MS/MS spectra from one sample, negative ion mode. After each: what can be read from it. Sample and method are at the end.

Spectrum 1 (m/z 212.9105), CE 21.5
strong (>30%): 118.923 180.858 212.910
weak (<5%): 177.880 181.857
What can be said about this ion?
Likely inorganic or metal-containing ion. The spectrum may be mixed. Elutes at 34.5 min.

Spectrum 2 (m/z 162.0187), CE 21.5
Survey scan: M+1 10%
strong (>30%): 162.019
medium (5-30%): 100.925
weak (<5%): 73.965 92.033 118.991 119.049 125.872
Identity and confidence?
Likely inorganic or metal-containing ion. This scan alone may not settle the call. Elutes at 34.5 min.

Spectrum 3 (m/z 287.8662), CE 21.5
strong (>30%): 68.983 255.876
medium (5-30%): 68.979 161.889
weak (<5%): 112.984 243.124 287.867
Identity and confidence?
Likely inorganic or metal-containing ion. Elutes at 34.5 min.

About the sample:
Source: Solanum lycopersicum
Mass spectrometer: Thermo Q Exactive Plus Orbitrap
This injection: material: roots; method: C30 reversed phase, negative mode; treatment: hypoxia (48 h waterlogging); strain: Moneymaker; extract: isopropanol/chloroform/methanol lipid extraction
Data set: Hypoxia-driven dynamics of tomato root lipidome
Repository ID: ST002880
